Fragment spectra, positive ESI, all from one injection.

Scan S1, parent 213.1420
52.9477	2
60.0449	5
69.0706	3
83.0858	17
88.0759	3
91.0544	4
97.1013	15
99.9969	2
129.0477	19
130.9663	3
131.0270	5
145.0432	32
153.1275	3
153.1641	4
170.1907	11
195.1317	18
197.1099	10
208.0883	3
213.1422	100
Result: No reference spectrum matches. No formula scored well. Neutral losses: H2O to 195.1317. By mass alone: 153.1641 C11H21+, 97.1013 C7H13+, 83.0858 C6H11+, 69.0706 C5H9+. RT = 447 s

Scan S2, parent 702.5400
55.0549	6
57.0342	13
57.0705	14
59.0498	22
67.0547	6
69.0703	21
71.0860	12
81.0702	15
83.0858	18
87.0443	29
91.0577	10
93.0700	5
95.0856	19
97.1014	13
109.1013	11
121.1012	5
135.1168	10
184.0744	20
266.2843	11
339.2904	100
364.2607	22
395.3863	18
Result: Ion formula probably C39H77NO7P+. A better scan would help confirm this. RT = 455 s.
Peak formulas, by exact mass: 55.0549 C4H7+; 57.0342 C3H5O+; 57.0705 C4H9+; 59.0498 C3H7O+; 67.0547 C5H7+; 69.0703 C5H9+; 71.0860 C5H11+; 81.0702 C6H9+; 83.0858 C6H11+; 87.0443 C4H7O2+; 93.0700 C7H9+; 95.0856 C7H11+; 97.1014 C7H13+; 109.1013 C8H13+; 135.1168 C10H15+; 184.0744 C5H15NO4P+; 266.2843 C18H36N+; 339.2904 C21H39O3+; 364.2607 C18H39NO4P+

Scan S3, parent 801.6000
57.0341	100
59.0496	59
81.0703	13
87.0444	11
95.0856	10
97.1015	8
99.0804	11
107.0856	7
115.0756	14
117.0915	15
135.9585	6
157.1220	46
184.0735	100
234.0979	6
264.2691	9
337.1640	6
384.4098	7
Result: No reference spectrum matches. No formula scored well. By mass alone: 117.0915 C6H13O2+, 115.0756 C6H11O2+, 107.0856 C8H11+, 97.1015 C7H13+, 95.0856 C7H11+, 87.0444 C4H7O2+, 81.0703 C6H9+, 59.0496 C3H7O+, 57.0341 C3H5O+. RT = 444 s

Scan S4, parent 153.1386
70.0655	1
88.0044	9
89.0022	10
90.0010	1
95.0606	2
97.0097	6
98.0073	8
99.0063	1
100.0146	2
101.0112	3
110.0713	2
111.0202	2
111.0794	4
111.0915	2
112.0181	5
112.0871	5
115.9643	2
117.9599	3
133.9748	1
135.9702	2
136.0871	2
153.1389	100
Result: Ion formula C9H17N2+; adduct and structure open. A better scan would help confirm this. RT = 447 s

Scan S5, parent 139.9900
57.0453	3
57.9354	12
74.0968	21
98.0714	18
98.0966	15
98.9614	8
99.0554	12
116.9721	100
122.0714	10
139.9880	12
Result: Reads as inorganic or metal-containing ion. A better scan would help confirm this. RT = 460 s

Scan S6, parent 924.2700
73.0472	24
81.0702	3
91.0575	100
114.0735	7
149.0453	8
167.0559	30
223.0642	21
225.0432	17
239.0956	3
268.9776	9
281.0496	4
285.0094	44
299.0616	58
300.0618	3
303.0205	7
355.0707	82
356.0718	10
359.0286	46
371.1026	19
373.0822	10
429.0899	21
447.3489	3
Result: Reads as siloxane background ion. RT = 442 s

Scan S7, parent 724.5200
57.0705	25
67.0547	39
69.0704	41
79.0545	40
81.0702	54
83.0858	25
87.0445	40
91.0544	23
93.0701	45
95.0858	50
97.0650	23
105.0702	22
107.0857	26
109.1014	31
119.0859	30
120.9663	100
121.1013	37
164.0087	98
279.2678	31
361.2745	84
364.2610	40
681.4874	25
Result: Ion formula probably C39H74NNaO7P+. What was isolated is the M+2 isotope of that ion. RT = 459 s

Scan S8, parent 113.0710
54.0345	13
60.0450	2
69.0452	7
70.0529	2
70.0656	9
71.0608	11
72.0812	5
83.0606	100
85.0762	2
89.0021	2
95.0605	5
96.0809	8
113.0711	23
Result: C5H9N2O+; most likely C5H8N2O as [M+H]+. No structure assigned. RT = 456 s.
Peak formulas, by exact mass: 54.0345 C3H4N+ (loss of C2H5NO); 69.0452 C3H5N2+ (loss of C2H4O); 70.0656 C4H8N+ (loss of HNCO); 71.0608 C3H7N2+ (loss of C2H2O); 83.0606 C4H7N2+ (loss of CH2O); 95.0605 C5H7N2+ (loss of H2O); 113.0711 precursor

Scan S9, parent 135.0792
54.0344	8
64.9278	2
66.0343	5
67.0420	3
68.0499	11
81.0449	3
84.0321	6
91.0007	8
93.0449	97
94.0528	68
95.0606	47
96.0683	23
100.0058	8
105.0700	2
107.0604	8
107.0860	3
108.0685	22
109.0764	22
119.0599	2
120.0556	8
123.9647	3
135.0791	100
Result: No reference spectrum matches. No formula scored well. Neutral losses: HCN to 108.0685. By mass alone: 120.0556 C6H6N3+, 107.0604 C6H7N2+, 95.0606 C5H7N2+, 93.0449 C5H5N2+, 68.0499 C4H6N+, 66.0343 C4H4N+. RT = 454 s

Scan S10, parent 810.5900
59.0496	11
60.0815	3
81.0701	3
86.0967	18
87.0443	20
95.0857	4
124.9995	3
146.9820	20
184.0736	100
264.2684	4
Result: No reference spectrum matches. No formula scored well. By mass alone: 87.0443 C4H7O2+, 86.0967 C5H12N+, 59.0496 C3H7O+. RT = 458 s

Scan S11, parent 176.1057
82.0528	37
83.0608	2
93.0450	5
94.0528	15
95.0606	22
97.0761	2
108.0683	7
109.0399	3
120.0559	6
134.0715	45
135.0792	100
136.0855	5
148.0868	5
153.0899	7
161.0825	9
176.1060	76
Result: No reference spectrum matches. No formula scored well. RT = 450 s

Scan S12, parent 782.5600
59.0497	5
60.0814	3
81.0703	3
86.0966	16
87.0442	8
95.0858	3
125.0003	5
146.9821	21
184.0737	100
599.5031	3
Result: Ion formula probably C42H80NNaO8P+. What was isolated is the M+2 isotope of that ion. RT = 442 s

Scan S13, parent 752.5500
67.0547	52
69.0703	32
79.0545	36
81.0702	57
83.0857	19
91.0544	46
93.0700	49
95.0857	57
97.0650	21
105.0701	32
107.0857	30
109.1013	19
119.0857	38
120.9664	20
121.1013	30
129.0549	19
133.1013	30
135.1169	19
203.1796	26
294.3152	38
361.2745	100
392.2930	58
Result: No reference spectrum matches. Formula candidates: C39H78NO12+, score 0.10. By mass alone: 135.1169 C10H15+, 129.0549 C6H9O3+, 119.0857 C9H11+, 109.1013 C8H13+, 107.0857 C8H11+, 105.0701 C8H9+, 97.0650 C6H9O+, 95.0857 C7H11+, 93.0700 C7H9+, 91.0544 C7H7+, 83.0857 C6H11+, 81.0702 C6H9+, 79.0545 C6H7+, 69.0703 C5H9+, 67.0547 C5H7+. RT = 460 s

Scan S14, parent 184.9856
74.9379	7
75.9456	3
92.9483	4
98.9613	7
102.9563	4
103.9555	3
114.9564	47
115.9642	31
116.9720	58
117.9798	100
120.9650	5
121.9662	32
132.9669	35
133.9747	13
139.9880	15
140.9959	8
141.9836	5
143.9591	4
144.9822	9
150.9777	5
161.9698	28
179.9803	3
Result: Reads as inorganic or metal-containing ion. RT = 461 s

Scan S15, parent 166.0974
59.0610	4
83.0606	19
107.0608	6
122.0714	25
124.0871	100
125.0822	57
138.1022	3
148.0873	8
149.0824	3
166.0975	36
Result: C8H12N3O+; most likely C8H11N3O as [M+H]+. No structure assigned. RT = 451 s.
Possible structures for C8H11N3O [M+H]+ (probability): N-[(2-methylpyrimidin-4-yl)methyl]acetamide, CC(=O)NCc1ccnc(C)n1 0.05; CC(=O)Cc1cnc(C)nc1N (in silico) 0.05; Cc1ncc(CCC=O)c(N)n1 (in silico) 0.03; none of these 0.87
Peak formulas, by exact mass: 83.0606 C4H7N2+ (loss of C4H5NO); 107.0608 C6H7N2+ (loss of C2H5NO); 122.0714 C6H8N3+ (loss of C2H4O); 124.0871 C6H10N3+ (loss of C2H2O); 148.0873 C8H10N3+ (loss of H2O); 166.0975 precursor

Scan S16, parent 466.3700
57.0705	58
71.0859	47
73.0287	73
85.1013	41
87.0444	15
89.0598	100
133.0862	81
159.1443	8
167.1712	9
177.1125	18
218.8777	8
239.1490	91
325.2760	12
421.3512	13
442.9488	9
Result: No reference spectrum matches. No formula scored well. By mass alone: 89.0598 C4H9O2+, 87.0444 C4H7O2+, 85.1013 C6H13+, 73.0287 C3H5O2+, 71.0859 C5H11+, 57.0705 C4H9+. RT = 459 s

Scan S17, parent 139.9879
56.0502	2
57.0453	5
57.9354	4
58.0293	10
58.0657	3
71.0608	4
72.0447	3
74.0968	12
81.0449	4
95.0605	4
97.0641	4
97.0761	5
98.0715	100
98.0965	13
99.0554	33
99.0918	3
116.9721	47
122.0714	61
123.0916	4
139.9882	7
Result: Reads as inorganic or metal-containing ion. A better scan would help confirm this. RT = 449 s

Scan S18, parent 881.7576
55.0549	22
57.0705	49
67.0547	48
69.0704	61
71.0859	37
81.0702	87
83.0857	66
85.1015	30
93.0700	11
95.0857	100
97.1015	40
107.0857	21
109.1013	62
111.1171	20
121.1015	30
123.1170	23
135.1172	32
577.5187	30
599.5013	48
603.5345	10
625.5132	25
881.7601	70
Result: C55H102NaO6+; most likely C55H102O6 as [M+Na]+. No structure assigned. RT = 458 s.
Peak formulas, by exact mass: 55.0549 C4H7+; 57.0705 C4H9+; 67.0547 C5H7+; 69.0704 C5H9+; 71.0859 C5H11+; 81.0702 C6H9+; 83.0857 C6H11+; 85.1015 C6H13+; 93.0700 C7H9+; 95.0857 C7H11+; 97.1015 C7H13+; 107.0857 C8H11+; 109.1013 C8H13+; 111.1171 C8H15+; 123.1170 C9H15+; 135.1172 C10H15+; 881.7601 precursor

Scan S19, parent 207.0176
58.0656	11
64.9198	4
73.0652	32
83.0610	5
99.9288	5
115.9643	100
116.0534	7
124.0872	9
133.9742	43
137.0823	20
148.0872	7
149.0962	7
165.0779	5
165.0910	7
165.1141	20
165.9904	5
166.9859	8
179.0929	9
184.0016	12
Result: Reads as inorganic or metal-containing ion. A better scan would help confirm this. RT = 456 s

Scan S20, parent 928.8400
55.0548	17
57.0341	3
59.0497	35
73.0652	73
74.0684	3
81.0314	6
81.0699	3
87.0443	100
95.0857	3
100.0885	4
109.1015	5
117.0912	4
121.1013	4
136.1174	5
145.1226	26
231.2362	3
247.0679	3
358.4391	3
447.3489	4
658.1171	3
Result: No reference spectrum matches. No formula scored well. By mass alone: 145.1226 C8H17O2+, 87.0443 C4H7O2+, 73.0652 C4H9O+, 59.0497 C3H7O+, 55.0548 C4H7+. RT = 458 s

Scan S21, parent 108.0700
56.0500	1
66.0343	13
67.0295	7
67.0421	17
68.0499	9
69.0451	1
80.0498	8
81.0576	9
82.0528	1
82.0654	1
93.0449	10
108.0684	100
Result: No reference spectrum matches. No formula scored well. By mass alone: 93.0449 C5H5N2+, 80.0498 C5H6N+, 68.0499 C4H6N+, 67.0295 C3H3N2+, 66.0343 C4H4N+. RT = 448 s

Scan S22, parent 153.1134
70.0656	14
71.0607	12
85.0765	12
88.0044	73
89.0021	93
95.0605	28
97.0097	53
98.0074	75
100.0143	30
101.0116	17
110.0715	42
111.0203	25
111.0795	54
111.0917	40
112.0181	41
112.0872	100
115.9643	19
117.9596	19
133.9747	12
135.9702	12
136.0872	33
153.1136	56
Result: Ion formula probably C7H13N4+. RT = 454 s

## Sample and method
Sample origin: Homo sapiens
Acquired on: Q Exactive
Preparation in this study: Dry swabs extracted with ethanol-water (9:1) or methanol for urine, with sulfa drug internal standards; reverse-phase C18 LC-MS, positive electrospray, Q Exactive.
This injection: extract: ethanol-water (9:1); method: C18 positive ESI, Q Exactive; clinical group: healthy; material: arm skin
Title: Amerindians UrbanizationGradient
Keywords: feces, urine, skin, urban
Accession: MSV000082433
